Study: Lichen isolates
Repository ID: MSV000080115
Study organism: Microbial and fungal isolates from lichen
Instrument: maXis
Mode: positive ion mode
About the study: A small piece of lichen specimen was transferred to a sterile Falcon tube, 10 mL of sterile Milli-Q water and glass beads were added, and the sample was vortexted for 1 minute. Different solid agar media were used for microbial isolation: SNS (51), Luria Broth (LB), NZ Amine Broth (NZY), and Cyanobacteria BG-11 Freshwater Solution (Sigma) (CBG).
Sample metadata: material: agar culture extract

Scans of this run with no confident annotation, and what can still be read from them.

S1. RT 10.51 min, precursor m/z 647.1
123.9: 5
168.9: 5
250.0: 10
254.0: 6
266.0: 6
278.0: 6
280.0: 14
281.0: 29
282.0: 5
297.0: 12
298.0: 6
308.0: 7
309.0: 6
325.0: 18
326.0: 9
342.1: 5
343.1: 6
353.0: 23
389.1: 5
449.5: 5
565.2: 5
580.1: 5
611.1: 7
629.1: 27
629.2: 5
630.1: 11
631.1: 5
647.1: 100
Best ion formula, uncertain: C30H24NaO15+.

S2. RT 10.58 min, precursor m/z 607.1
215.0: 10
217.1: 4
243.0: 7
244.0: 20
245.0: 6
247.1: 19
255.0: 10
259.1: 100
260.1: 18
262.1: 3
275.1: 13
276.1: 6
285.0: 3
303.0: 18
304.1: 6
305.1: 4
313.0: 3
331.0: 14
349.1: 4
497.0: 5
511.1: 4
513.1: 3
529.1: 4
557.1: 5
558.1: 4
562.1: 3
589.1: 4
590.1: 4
Likely Xanthoepocin 130120, COC12OC1(C13OC1(OC)C(=O)c1cc4cc(C)oc(=O)c4c(O)c1C3O)C(O)c1c(cc3cc(C)oc(=O)c3c1O)C2=O (C30H22O14, [M+H]+). (p = 0.83).
Candidates for C30H22O14 [M+H]+, with the chance of each: Xanthoepocin 130120, COC12OC1(C13OC1(OC)C(=O)c1cc4cc(C)oc(=O)c4c(O)c1C3O)C(O)c1c(cc3cc(C)oc(=O)c3c1O)C2=O, p=0.83; Diaporine, COC12OC1(C13OC1(OC)C(=O)c1cc4oc(C)cc(=O)c4c(O)c1C3O)C(O)c1c(cc3oc(C)cc(=O)c3c1O)C2=O, p=0.06; not listed, p=0.11

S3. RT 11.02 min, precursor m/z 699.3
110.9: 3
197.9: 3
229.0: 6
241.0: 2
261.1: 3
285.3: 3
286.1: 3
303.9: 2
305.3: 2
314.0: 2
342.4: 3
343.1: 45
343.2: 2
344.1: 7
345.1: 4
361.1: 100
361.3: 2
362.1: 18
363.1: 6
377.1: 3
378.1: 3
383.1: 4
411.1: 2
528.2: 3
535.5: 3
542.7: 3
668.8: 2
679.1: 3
Best ion formula, uncertain: C34H44NaO14+. (p = 0.89)

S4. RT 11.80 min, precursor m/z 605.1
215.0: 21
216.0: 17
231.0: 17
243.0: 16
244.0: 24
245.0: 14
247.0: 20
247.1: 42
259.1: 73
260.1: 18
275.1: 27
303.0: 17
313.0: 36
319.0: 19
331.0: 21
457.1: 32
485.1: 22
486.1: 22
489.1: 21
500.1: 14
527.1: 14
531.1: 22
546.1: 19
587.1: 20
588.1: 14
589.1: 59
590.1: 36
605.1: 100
Best ion formula, uncertain: C30H21O14+.

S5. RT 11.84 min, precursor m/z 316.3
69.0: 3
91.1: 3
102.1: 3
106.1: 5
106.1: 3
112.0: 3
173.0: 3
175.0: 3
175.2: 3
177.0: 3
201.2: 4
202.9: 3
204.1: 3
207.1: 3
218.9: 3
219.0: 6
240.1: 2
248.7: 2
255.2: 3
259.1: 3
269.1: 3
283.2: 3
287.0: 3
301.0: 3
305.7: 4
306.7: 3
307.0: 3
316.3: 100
Best ion formula, uncertain: C19H42NO2+. This spectrum alone may not be enough to confirm it.

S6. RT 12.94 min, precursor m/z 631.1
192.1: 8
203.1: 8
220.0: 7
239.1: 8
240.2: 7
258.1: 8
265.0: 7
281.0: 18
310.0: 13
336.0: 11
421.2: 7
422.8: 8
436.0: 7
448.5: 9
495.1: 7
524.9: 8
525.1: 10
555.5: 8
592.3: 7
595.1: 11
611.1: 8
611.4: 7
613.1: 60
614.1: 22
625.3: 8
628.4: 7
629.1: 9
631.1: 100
Best ion formula, uncertain: C30H24NaO14+.

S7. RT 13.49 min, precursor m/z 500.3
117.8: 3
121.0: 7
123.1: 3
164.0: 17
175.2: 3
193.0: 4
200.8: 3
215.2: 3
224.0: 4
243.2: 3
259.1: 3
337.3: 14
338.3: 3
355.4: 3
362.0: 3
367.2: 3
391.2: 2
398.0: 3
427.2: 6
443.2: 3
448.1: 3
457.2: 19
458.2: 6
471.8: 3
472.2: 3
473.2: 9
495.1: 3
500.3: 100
Probably LPE 18:2, C23H44NO7P, as [M+Na]+.

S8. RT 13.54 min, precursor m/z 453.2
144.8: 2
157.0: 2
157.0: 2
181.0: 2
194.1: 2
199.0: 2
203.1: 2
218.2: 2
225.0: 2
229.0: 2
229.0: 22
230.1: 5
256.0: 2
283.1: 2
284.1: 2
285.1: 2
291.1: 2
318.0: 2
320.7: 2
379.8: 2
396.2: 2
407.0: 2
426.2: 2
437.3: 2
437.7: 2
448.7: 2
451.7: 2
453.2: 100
Best ion formula, uncertain: C25H34NaO6+. (p = 0.62)

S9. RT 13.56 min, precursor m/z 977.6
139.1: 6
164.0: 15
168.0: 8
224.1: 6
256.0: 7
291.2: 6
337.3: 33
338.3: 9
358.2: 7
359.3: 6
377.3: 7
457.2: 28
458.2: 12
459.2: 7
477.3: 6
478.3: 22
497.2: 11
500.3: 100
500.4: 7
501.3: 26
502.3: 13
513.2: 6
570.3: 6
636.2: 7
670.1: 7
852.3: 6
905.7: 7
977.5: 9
A weak lead: LPE 18:2, C23H44NO7P, [2M+Na]+. This ion alone may not settle the call. (p = 0.66)

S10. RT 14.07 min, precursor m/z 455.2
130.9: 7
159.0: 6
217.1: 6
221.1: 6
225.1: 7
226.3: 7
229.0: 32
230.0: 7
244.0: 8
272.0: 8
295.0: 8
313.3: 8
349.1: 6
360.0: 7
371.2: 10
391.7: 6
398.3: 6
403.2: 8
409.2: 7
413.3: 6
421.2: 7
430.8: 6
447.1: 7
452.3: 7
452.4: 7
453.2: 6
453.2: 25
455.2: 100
Best ion formula, uncertain: C25H36NaO6+.

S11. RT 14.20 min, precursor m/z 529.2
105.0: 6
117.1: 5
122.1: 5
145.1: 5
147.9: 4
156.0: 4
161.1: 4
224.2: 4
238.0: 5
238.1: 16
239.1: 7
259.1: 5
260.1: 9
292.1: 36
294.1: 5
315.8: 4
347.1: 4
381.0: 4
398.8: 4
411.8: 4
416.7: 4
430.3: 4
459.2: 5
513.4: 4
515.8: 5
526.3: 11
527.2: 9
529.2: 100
Likely Asperphenamate, O=C(NC(COC(=O)C(Cc1ccccc1)NC(=O)c1ccccc1)Cc1ccccc1)c1ccccc1 (C32H30N2O4, [M+Na]+).

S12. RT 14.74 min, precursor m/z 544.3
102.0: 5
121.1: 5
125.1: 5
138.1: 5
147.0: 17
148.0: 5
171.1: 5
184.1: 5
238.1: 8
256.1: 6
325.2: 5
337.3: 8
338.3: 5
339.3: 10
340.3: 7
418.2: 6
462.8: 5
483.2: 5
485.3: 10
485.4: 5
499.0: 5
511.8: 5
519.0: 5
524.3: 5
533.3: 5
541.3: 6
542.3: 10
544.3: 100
Best ion formula, uncertain: C26H52NNaO7P+.

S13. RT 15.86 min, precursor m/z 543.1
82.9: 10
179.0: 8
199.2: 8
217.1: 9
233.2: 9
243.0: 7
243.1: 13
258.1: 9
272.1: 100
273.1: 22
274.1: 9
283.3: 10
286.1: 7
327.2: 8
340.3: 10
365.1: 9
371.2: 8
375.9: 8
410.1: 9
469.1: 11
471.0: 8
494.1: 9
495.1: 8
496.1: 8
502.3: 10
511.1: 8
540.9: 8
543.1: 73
Best ion formula, uncertain: C30H23O10+. (p = 0.55)

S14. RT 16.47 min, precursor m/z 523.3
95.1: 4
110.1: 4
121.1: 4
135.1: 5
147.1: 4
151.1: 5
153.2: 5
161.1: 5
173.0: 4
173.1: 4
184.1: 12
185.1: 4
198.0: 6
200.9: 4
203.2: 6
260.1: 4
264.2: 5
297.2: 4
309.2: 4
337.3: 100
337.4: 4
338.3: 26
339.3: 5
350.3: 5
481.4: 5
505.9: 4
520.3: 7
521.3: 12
Best ion formula, uncertain: C24H45NO9P+. The selected precursor is its M+1 isotope peak.

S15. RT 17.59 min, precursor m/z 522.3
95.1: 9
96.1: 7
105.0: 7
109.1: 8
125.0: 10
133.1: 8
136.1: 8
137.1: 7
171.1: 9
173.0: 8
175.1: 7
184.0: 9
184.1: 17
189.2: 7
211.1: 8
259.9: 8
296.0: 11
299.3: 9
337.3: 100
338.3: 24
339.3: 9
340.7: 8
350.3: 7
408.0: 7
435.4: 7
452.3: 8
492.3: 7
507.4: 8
Best ion formula, uncertain: C24H45NO9P+.

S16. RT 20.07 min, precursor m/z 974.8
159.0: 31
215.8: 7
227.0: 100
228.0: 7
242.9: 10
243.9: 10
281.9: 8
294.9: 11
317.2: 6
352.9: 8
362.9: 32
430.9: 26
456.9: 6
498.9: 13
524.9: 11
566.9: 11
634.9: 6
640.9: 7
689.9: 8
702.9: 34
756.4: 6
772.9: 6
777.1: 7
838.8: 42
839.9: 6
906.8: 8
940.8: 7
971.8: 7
Best ion formula, uncertain: C63H108NO6+.

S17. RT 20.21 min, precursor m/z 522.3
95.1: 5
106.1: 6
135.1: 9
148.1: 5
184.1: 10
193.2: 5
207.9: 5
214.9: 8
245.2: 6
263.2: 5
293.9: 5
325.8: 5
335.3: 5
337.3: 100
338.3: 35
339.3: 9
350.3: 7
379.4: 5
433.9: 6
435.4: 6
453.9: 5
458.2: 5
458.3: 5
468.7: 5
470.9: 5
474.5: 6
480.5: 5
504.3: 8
Best ion formula, uncertain: C24H45NO9P+.
